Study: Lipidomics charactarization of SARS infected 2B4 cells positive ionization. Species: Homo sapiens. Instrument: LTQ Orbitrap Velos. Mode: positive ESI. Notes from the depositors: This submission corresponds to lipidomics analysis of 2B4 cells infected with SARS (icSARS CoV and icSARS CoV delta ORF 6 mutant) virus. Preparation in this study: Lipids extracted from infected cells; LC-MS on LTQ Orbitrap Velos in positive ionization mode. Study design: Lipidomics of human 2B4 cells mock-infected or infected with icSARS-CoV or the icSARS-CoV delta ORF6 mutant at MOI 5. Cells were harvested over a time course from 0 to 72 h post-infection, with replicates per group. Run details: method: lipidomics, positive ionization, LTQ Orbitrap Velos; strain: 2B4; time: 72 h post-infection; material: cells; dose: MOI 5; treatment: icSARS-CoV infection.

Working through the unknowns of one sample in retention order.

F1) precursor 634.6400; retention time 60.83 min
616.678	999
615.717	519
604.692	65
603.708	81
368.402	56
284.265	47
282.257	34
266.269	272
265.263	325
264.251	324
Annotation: Likely inorganic or metal-containing ion. This scan alone may not settle the call. (p = 0.78)

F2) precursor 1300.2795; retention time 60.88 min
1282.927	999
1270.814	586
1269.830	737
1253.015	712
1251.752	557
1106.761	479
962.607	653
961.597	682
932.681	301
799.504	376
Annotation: Best ion formula, uncertain: C84H167N2O6+. Another ion of the same compound would help confirm this. Much of the strong signal is not assigned to this ion.

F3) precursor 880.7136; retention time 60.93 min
821.688	209
820.692	104	C50H95NO5P+ (loss of C2H4O2)
793.551	24
739.722	222
697.807	27
607.532	22
594.549	50
579.614	22
287.034	14
184.027	999	C8H9O3P+•
Annotation: Probably PC O-44:4, C52H98NO7P, as [M+H]+. This scan alone may not settle the call. (p = 0.80)

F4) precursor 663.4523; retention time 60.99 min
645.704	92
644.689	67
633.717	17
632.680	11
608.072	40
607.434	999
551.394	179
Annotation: The ion is C42H64O4P+. This scan alone may not settle the call. Much of the strong signal is not assigned to this ion.

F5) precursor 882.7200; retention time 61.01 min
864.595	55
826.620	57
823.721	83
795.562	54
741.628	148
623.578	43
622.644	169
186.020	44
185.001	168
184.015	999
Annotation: Probably PC O-44:4, C52H98NO7P, as [M+H]+. The selected precursor is its M+2 isotope peak. (p = 0.78)

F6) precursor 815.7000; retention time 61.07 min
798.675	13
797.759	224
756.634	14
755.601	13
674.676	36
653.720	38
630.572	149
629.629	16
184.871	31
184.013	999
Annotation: Probably SM 42:1;O2, C47H95N2O6P, as [M+H]+. This scan alone may not settle the call. (p = 0.76)

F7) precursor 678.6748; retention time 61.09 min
678.675	363	C44H88NO3+ precursor
660.665	999	C44H86NO2+ (loss of H2O)
642.654	168	C44H84NO+ (loss of 2 H2O)
312.326	979	C20H42NO+
296.331	142	C20H42N+
294.315	665	C20H40N+
282.315	96	C19H40N+
109.101	120	C8H13+
97.101	102	C7H13+
95.085	160	C7H11+
Annotation: A weak lead: Cer 44:1;O2, C44H87NO3, [M+H]+. (p = 0.64)

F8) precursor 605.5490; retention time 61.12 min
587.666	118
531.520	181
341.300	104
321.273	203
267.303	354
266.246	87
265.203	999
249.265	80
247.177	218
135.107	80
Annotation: Best ion formula, uncertain: C39H73O4+.

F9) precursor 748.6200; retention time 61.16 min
730.597	77
705.612	25
607.596	129
563.656	42
390.367	33
385.266	129
364.248	372	C21H34NO4+
186.069	38
185.000	80	C7H6O4P+
184.028	999	C8H9O3P+•
Annotation: A weak lead: PE O-37:0, C42H86NO7P, [M+H]+. This spectrum alone may not be enough to confirm it. (p = 0.52)

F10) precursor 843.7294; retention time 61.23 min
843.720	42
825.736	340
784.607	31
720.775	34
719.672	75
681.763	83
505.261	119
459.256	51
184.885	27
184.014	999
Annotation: A weak lead: SM 44:1;O2, C49H99N2O6P, [M+H]+. This scan alone may not settle the call. (p = 0.67)

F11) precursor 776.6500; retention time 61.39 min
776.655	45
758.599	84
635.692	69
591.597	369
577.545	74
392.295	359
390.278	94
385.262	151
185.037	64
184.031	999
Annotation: Best ion formula, uncertain: C44H91NO7P+. This scan alone may not settle the call.

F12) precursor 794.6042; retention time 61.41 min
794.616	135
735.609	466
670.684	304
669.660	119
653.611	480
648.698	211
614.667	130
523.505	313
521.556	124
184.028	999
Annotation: A weak lead: PC 38:3, C46H86NO8P, [M+H-H2O]+.

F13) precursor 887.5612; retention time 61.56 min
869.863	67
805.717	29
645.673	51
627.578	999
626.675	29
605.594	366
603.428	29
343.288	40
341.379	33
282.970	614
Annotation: Best ion formula, uncertain: C47H84O13P+. This scan alone may not settle the call.

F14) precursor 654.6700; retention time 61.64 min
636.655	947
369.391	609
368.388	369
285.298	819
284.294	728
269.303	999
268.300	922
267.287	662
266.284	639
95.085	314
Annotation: Small ions: 95.085 C7H11+.

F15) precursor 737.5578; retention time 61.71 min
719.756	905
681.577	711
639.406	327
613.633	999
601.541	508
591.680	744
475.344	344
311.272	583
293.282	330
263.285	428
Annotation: Best ion formula, uncertain: C42H78N2O6P+. This scan alone may not settle the call.
